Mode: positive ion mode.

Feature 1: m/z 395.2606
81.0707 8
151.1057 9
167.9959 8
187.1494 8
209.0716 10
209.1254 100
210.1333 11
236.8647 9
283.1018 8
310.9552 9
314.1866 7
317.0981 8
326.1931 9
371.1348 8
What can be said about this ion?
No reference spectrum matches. No formula scored well. By mass alone: 81.0707 C6H9+. Observed at 0.8 min.

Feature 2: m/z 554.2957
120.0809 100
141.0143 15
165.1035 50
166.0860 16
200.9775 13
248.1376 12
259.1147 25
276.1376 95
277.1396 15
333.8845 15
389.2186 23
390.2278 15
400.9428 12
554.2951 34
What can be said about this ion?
Best ion formula, uncertain: C29H40N5O6+. The call may need more than this one scan. Confidence 0.57. Observed at 3.4 min.
Chance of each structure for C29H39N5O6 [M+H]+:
8% CC(C)CC(NC(=O)C(CCC(N)=O)NC(=O)C(N)Cc1ccccc1)C(=O)NC(Cc1ccccc1)C(=O)O (in silico)
3% CCC(C)C(NC(=O)C(CCC(N)=O)NC(=O)C(N)Cc1ccccc1)C(=O)NC(Cc1ccccc1)C(=O)O (in silico)
89% other
Annotated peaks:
m/z 554.2951 precursor
m/z 389.2186 C20H29N4O4+
m/z 276.1376 C19H18NO+
m/z 166.0860 C9H12NO2+
m/z 165.1035 C9H13N2O+
m/z 120.0809 C8H10N+

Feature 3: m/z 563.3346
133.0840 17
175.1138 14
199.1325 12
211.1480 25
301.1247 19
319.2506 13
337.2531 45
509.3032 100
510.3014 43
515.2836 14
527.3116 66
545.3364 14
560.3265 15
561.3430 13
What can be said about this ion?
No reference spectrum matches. No formula scored well. Mass differences fit 2 H2O to 527.3116, 3 H2O to 509.3032. Observed at 4.2 min.

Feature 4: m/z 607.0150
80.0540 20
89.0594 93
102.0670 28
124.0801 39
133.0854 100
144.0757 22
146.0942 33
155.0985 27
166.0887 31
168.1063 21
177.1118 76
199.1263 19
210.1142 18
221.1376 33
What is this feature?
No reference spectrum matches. No formula scored well. By mass alone: 144.0757 C5H10N3O2+, 89.0594 C4H9O2+. Observed at 4.3 min.

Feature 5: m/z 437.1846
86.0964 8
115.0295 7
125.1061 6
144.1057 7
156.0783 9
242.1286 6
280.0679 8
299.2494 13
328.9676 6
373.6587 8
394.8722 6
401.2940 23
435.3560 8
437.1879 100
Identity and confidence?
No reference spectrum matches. No formula scored well. By mass alone: 86.0964 C5H12N+. Observed at 5.0 min.

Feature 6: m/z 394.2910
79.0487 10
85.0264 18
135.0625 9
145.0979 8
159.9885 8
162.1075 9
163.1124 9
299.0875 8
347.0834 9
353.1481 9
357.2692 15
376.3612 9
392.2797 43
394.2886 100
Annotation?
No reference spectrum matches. No formula scored well. Observed at 5.2 min.

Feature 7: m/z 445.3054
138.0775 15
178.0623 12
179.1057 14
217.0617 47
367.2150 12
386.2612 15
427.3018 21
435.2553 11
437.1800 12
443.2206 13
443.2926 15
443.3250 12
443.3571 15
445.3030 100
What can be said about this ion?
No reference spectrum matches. No formula scored well. Observed at 5.7 min.

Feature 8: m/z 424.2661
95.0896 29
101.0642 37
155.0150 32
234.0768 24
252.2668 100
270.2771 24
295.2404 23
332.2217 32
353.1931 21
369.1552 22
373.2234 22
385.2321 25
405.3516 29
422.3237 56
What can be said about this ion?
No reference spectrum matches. No formula scored well. Observed at 5.8 min.

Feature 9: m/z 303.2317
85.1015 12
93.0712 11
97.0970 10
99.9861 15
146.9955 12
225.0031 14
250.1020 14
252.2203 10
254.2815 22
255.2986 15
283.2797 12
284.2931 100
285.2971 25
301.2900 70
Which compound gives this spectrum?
Best ion formula, uncertain: C20H31O2+. This scan alone may not settle the call. Observed at 5.8 min.

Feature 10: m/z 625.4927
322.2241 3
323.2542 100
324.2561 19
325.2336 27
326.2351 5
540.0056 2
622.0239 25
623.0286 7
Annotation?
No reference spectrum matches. Formula candidates: C32H70N2O7P+ (63% of fragment height). Observed at 6.4 min.

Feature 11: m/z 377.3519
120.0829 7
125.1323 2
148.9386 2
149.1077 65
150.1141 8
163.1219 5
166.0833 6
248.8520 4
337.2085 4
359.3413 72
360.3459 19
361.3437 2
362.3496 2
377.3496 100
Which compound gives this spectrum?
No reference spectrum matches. Formula candidates: C24H45N2O+ (48% of fragment height). Top candidate: [M+H]+ of C24H44N2O. Under C24H45N2O+: fragment formulas: 359.3413 C24H43N2+, 163.1219 C10H15N2+, 149.1077 C9H13N2+. Mass differences fit H2O to 359.3413. Observed at 6.9 min.

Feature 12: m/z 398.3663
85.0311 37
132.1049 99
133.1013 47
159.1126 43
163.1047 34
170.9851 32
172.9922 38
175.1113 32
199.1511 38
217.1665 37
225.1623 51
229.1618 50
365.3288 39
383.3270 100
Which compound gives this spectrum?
Best ion formula, uncertain: C24H48NO3+. This scan alone may not settle the call. Some main peaks are unassigned, so the spectrum may be mixed. Observed at 8.0 min.

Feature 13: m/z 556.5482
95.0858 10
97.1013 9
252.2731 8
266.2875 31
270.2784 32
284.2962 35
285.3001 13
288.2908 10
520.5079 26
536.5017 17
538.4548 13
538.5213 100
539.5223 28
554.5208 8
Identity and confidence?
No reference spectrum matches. No formula scored well. By mass alone: 97.1013 C7H13+, 95.0858 C7H11+. Observed at 9.2 min.

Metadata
Sample origin: Homo sapiens
Instrument: impact
Preparation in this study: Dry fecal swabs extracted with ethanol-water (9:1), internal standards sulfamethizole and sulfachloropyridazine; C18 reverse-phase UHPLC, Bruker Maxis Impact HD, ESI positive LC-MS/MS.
Time: day 2
Clinical group: healthy
Method: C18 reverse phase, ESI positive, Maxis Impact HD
Material: feces
Extract: ethanol-water (9:1)
Dataset: Malawi Legume Study
